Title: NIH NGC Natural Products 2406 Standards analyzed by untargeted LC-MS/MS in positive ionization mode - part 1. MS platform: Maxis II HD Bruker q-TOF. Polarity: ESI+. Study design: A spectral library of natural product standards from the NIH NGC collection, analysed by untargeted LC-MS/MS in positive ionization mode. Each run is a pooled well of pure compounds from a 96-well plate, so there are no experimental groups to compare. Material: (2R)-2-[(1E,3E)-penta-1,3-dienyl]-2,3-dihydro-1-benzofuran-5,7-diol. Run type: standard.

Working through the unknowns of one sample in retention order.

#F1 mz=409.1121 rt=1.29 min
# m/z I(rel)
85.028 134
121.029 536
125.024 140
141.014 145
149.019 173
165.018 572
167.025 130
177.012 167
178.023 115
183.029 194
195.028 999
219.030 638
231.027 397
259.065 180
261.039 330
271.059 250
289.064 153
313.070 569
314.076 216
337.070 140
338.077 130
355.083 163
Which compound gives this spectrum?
Tentatively O=C(c1ccc(O)cc1)c1c(O)cc(O)c(C2OC(CO)C(O)C(O)C2O)c1O (C19H20O10, [M+H]+). Class: Organooxygen compounds.
Assigned peaks: 355.083 = C19H15O7+ loss of 3 H2O; 337.070 = C19H13O6+ loss of H8O4; 313.070 = C17H13O6+ loss of C2H8O4; 271.059 = C15H11O5+ loss of C4H10O5; 261.039 = C13H9O6+ loss of C6H12O4; 259.065 = C7H15O10+ loss of C12H6; 231.027 = C12H7O5+ loss of C7H14O5; 219.030 = C11H7O5+ loss of C8H14O5; 195.028 = C9H7O5+; 183.029 = C8H7O5+; 165.018 = C8H5O4+; 125.024 = C6H5O3+; 121.029 = C7H5O2+; 85.028 = C4H5O2+
Possible structures for C19H20O10 [M+H]+ (probability): 67% O=C(c1ccc(O)cc1)c1c(O)cc(O)c(C2OC(CO)C(O)C(O)C2O)c1O; 33% other

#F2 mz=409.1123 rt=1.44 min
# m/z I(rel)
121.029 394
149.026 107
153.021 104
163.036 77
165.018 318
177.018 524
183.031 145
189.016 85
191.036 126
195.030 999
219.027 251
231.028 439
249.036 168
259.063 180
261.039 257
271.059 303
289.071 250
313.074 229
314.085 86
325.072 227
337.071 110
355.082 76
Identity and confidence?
Tentatively O=C(c1ccc(O)cc1)c1c(O)cc(O)c(C2OC(CO)C(O)C(O)C2O)c1O (C19H20O10, [M+H]+). Class: Organooxygen compounds.
Assigned peaks: 355.082 = C19H15O7+ loss of 3 H2O; 337.071 = C19H13O6+ loss of H8O4; 325.072 = C18H13O6+ loss of CH8O4; 313.074 = C17H13O6+ loss of C2H8O4; 289.071 = C15H13O6+ loss of C4H8O4; 271.059 = C15H11O5+ loss of C4H10O5; 261.039 = C13H9O6+ loss of C6H12O4; 259.063 = C14H11O5+ loss of C5H10O5; 231.028 = C12H7O5+ loss of C7H14O5; 219.027 = C11H7O5+ loss of C8H14O5; 195.030 = C9H7O5+; 191.036 = C10H7O4+; 183.031 = C8H7O5+; 177.018 = C9H5O4+; 165.018 = C8H5O4+; 121.029 = C7H5O2+
Possible structures for C19H20O10 [M+H]+ (probability): 69% O=C(c1ccc(O)cc1)c1c(O)cc(O)c(C2OC(CO)C(O)C(O)C2O)c1O; 31% other

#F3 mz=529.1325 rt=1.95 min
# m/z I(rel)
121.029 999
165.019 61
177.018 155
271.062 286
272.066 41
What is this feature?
[M+H]+ of C26H24O12; probably O=C(OC1C(c2c(O)cc(O)c(C(=O)c3ccc(O)cc3)c2O)OC(CO)C(O)C1O)c1ccc(O)cc1 or a near isomer. Class: Organooxygen compounds.
Assigned peaks: 271.062 = C15H11O5+; 177.018 = C9H5O4+; 165.019 = C8H5O4+; 121.029 = C7H5O2+
Possible structures for C26H24O12 [M+H]+ (probability): 36% O=C(OC1C(c2c(O)cc(O)c(C(=O)c3ccc(O)cc3)c2O)OC(CO)C(O)C1O)c1ccc(O)cc1; 64% other

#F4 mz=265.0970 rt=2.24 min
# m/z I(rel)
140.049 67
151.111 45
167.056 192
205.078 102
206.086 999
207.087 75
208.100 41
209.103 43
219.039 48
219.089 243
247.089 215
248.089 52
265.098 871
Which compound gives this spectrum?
Likely Perlolyrine, OCc1ccc(-c2nccc3c2[nH]c2ccccc23)o1 (C16H12N2O2, [M+H]+).
Assigned peaks: 265.098 = precursor; 247.089 = C16H11N2O+ loss of H2O; 205.078 = C14H9N2+ loss of C2H4O2; 140.049 = C10H6N+ loss of C6H7NO2
Possible structures for C16H12N2O2 [M+H]+ (probability): 72% Perlolyrine, OCc1ccc(-c2nccc3c2[nH]c2ccccc23)o1; 28% other

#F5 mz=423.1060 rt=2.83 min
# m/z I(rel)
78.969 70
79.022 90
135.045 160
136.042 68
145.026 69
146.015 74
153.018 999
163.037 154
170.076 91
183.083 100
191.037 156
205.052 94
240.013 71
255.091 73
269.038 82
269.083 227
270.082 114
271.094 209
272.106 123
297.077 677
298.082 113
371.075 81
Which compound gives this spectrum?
Ion C23H19O8+, likely [M+H]+ of C23H18O8; structure open. This scan alone may not settle the call.
Assigned peaks: 371.075 = C19H15O8+ loss of C4H4; 297.077 = C17H13O5+ loss of C6H6O3; 271.094 = C16H15O4+ loss of C7H4O4; 269.083 = C16H13O4+ loss of C7H6O4; 205.052 = C11H9O4+; 183.083 = C13H11O+; 163.037 = C9H7O3+; 153.018 = C7H5O4+; 135.045 = C8H7O2+

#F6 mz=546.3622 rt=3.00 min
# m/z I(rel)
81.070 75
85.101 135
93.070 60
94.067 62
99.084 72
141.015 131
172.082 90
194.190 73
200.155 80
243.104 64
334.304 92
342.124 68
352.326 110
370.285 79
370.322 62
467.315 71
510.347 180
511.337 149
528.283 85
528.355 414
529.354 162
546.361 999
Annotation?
Composition C28H52NO9+; not identified further. This scan alone may not settle the call.

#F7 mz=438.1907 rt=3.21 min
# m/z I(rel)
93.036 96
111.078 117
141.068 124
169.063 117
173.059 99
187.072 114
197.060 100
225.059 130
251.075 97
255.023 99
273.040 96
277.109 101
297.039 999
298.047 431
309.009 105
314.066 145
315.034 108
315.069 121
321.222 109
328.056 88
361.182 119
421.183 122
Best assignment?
Best ion formula, uncertain: C25H28NO6+.
Assigned peaks: 361.182 = C24H25O3+ loss of CH3NO3; 314.066 = C16H12NO6+ loss of C9H16; 297.039 = C16H9O6+ loss of C9H19N; 277.109 = C15H17O5+ loss of C10H11NO; 273.040 = C14H9O6+ loss of C11H19N; 197.060 = C13H9O2+; 173.059 = C11H9O2+; 169.063 = C12H9O+

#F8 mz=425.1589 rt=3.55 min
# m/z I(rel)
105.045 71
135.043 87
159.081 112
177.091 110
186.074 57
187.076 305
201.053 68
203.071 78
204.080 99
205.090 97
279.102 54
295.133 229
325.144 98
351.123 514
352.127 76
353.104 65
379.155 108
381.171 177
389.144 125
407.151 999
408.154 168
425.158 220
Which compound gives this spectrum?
Ion C24H25O7+, likely [M+H]+ of C24H24O7; structure open.
Assigned peaks: 425.158 = precursor; 407.151 = C24H23O6+ loss of H2O; 381.171 = C23H25O5+ loss of CO2; 379.155 = C23H23O5+ loss of CH2O2; 353.104 = C20H17O6+ loss of C4H8O; 351.123 = C21H19O5+ loss of C3H6O2; 325.144 = C20H21O4+ loss of C4H4O3; 295.133 = C19H19O3+ loss of C5H6O4; 279.102 = C18H15O3+ loss of C6H10O4; 203.071 = C12H11O3+; 201.053 = C12H9O3+; 187.076 = C12H11O2+; 177.091 = C11H13O2+; 159.081 = C11H11O+; 135.043 = C8H7O2+
Possible structures for C24H24O7 [M+H]+ (probability): 31% Aspergisidone, CC=C(C)c1cc(O)c(C)c2c1C(=O)Oc1c(C)c(O)c(C(=O)O)c(C(C)=CC)c1O2; 3% CC=C(C)c1cc(OC)c(C)c2c1Oc1c(C)c(O)cc(C(C)=CC(=O)O)c1C(=O)O2 (in silico); 66% other

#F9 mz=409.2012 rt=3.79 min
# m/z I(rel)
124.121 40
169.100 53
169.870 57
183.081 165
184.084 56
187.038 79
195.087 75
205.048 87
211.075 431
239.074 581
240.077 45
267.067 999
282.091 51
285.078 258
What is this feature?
Best ion formula, uncertain: C25H29O5+.
Assigned peaks: 285.078 = C16H13O5+ loss of C9H16; 267.067 = C16H11O4+ loss of C9H18O; 211.075 = C14H11O2+ loss of C11H18O3; 205.048 = C11H9O4+; 187.038 = C11H7O3+; 183.081 = C13H11O+; 169.100 = C13H13+

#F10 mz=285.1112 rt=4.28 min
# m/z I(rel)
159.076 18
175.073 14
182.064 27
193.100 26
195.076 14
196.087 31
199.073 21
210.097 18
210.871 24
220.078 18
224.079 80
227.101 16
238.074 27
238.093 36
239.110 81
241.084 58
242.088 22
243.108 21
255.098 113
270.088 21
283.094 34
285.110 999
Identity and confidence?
Best ion formula, uncertain: C17H17O4+.
